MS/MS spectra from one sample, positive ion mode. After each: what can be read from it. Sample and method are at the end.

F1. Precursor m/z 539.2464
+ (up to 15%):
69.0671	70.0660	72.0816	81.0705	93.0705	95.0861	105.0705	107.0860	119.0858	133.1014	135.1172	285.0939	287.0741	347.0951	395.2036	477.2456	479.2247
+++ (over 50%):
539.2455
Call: By mass alone: 135.1172 C10H15+, 133.1014 C10H13+, 119.0858 C9H11+, 107.0860 C8H11+, 105.0705 C8H9+, 95.0861 C7H11+, 93.0705 C7H9+, 81.0705 C6H9+. Energy setting: 27.5.

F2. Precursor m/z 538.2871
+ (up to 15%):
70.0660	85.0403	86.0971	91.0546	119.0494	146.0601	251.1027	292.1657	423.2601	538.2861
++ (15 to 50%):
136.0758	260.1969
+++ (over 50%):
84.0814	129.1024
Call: C25H40N5O8+; most likely C25H39N5O8 as [M+H]+. No structure assigned. Energy setting: 27.5.
Peak assignments: m/z 70.0660 C4H8N+; m/z 84.0814 C5H10N+; m/z 85.0403 C3H5N2O+; m/z 86.0971 C5H12N+; m/z 91.0546 C7H7+; m/z 119.0494 C8H7O+; m/z 129.1024 C6H13N2O+; m/z 136.0758 C8H10NO+; m/z 146.0601 C9H8NO+; m/z 251.1027 C12H15N2O4+; m/z 260.1969 C12H26N3O3+; m/z 292.1657 C15H22N3O3+; m/z 423.2601 C21H35N4O5+; m/z 538.2861 C25H40N5O8+ precursor

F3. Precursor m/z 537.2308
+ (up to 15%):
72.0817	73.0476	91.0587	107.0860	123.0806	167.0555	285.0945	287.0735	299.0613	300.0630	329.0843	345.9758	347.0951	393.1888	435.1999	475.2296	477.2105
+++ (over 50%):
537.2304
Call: Precursor loses C2H4O2 to 477.2105. By mass alone: 123.0806 C8H11O+, 107.0860 C8H11+. Energy setting: 27.5.

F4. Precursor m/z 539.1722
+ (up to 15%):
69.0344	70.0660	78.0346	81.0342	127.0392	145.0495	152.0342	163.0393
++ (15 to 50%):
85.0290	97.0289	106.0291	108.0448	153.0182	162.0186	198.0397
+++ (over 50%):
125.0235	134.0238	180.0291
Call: Ion formula probably C20H31N2O15+. Energy setting: 27.5.
Peak assignments: m/z 69.0344 C4H5O+; m/z 70.0660 C4H8N+; m/z 78.0346 C5H4N+; m/z 81.0342 C5H5O+; m/z 85.0290 C4H5O2+; m/z 97.0289 C5H5O2+; m/z 106.0291 C6H4NO+; m/z 108.0448 C6H6NO+; m/z 125.0235 C6H5O3+; m/z 127.0392 C6H7O3+; m/z 134.0238 C7H4NO2+; m/z 145.0495 C6H9O4+; m/z 152.0342 C7H6NO3+; m/z 153.0182 C7H5O4+; m/z 163.0393 C9H7O3+; m/z 180.0291 C8H6NO4+; m/z 198.0397 C8H8NO5+

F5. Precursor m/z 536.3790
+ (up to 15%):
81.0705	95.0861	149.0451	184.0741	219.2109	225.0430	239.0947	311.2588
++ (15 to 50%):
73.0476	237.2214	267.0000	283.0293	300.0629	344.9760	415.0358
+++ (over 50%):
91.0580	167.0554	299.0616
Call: By mass alone: 149.0451 C5H9O5+, 95.0861 C7H11+, 81.0705 C6H9+. Energy setting: 27.5.

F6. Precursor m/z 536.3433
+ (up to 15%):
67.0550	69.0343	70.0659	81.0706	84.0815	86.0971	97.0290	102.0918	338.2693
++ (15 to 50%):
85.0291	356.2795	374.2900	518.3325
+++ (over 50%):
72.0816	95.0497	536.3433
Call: Ion formula probably C26H50NO10+. Energy setting: 27.5.
Peak assignments: m/z 67.0550 C5H7+; m/z 69.0343 C4H5O+; m/z 70.0659 C4H8N+; m/z 72.0816 C4H10N+; m/z 81.0706 C6H9+; m/z 84.0815 C5H10N+; m/z 85.0291 C4H5O2+; m/z 86.0971 C5H12N+; m/z 95.0497 C6H7O+; m/z 97.0290 C5H5O2+; m/z 102.0918 C5H12NO+; m/z 338.2693 C20H36NO3+; m/z 356.2795 C20H38NO4+; m/z 374.2900 C20H40NO5+; m/z 518.3325 C26H48NO9+ (H2O lost); m/z 536.3433 C26H50NO10+ precursor

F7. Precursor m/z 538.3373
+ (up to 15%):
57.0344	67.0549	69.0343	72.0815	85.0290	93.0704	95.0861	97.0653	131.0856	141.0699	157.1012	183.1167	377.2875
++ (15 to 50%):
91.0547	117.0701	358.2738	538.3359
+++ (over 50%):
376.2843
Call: C29H48NO8+; most likely C29H47NO8 as [M+H]+. No structure assigned. Energy setting: 27.5.
Peak assignments: m/z 57.0344 C3H5O+; m/z 67.0549 C5H7+; m/z 69.0343 C4H5O+; m/z 72.0815 C4H10N+; m/z 85.0290 C4H5O2+; m/z 91.0547 C7H7+; m/z 93.0704 C7H9+; m/z 95.0861 C7H11+; m/z 97.0653 C6H9O+; m/z 117.0701 C9H9+; m/z 131.0856 C10H11+; m/z 141.0699 C11H9+; m/z 157.1012 C12H13+; m/z 183.1167 C14H15+; m/z 358.2738 C23H36NO2+; m/z 376.2843 C23H38NO3+; m/z 538.3359 C29H48NO8+ precursor

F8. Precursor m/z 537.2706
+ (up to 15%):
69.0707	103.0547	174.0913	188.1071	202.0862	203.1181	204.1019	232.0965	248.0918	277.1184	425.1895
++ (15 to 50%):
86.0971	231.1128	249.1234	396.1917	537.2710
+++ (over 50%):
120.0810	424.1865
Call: C29H37N4O6+; most likely C29H36N4O6 as [M+H]+. No structure assigned. Energy setting: 27.5.
Peak assignments: m/z 69.0707 C5H9+; m/z 86.0971 C5H12N+; m/z 103.0547 C8H7+; m/z 120.0810 C8H10N+; m/z 174.0913 C11H12NO+; m/z 188.1071 C12H14NO+; m/z 202.0862 C12H12NO2+; m/z 203.1181 C12H15N2O+; m/z 204.1019 C12H14NO2+; m/z 231.1128 C13H15N2O2+; m/z 232.0965 C13H14NO3+; m/z 248.0918 C13H14NO4+; m/z 249.1234 C13H17N2O3+; m/z 277.1184 C14H17N2O4+; m/z 396.1917 C22H26N3O4+; m/z 424.1865 C23H26N3O5+; m/z 537.2710 C29H37N4O6+ precursor
